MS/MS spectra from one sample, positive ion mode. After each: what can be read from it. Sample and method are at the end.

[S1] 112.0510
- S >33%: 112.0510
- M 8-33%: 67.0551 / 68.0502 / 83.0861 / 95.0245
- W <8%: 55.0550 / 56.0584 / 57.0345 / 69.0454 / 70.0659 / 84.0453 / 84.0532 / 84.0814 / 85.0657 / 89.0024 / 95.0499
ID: C4H6N3O+; most likely C4H5N3O as [M+H]+. No structure assigned. Retention 139 s.

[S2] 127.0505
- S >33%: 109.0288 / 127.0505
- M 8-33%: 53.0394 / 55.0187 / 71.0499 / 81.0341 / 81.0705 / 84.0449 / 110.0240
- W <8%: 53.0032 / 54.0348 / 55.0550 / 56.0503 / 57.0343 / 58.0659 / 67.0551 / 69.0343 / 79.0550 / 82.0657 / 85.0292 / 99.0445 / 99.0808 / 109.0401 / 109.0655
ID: Likely Thymine, Cc1cnc(O)nc1O (C5H6N2O2, [M+H]+). (p = 0.81). Retention 141 s.
Structure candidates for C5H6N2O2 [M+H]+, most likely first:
  Thymine, Cc1cnc(O)nc1O: 81%
  other: 19%
Peak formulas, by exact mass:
  127.0505 C5H7N2O2+ (precursor)
  110.0240 C5H4NO2+ loss of NH3
  109.0401 C5H5N2O+ loss of H2O
  85.0292 C4H5O2+ loss of CH2N2
  84.0449 C4H6NO+ loss of HNCO
  71.0499 C4H7O+ loss of CN2O
  69.0343 C4H5O+ loss of CH2N2O
  57.0343 C3H5O+ loss of C2H2N2O
  56.0503 C3H6N+ loss of C2HNO2
  55.0550 C4H7+ loss of CN2O2
  55.0187 C3H3O+ loss of C2H4N2O
  54.0348 C3H4N+ loss of C2H3NO2
  53.0394 C4H5+ loss of CH2N2O2
  53.0032 C3HO+ loss of C2H6N2O

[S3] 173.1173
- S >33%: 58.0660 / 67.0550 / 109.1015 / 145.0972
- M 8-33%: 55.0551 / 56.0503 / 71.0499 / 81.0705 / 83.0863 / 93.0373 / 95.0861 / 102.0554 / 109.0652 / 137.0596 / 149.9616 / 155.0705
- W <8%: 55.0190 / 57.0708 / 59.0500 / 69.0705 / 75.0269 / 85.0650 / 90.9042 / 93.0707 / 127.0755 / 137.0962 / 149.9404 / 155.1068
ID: C9H17O3+; most likely C9H16O3 as [M+H]+. No structure assigned. (p = 0.88). Retention 144 s.
Peak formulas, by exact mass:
  155.1068 C9H15O2+ loss of H2O
  137.0962 C9H13O+ loss of 2 H2O
  127.0755 C7H11O2+ loss of C2H6O
  109.1015 C8H13+ loss of CH2O2 + H2O
  109.0652 C7H9O+ loss of C2H8O2
  95.0861 C7H11+ loss of C2H6O3
  93.0707 C7H9+ loss of C2H8O3
  85.0650 C5H9O+ loss of C4H8O2
  83.0863 C6H11+ loss of C3H6O3
  81.0705 C6H9+ loss of C3H8O3
  71.0499 C4H7O+
  69.0705 C5H9+
  67.0550 C5H7+
  59.0500 C3H7O+
  57.0708 C4H9+
  55.0551 C4H7+
  55.0190 C3H3O+

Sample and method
Sample origin: Mus musculus domesticus
MS platform: Q Exactive
Material: serum
Study: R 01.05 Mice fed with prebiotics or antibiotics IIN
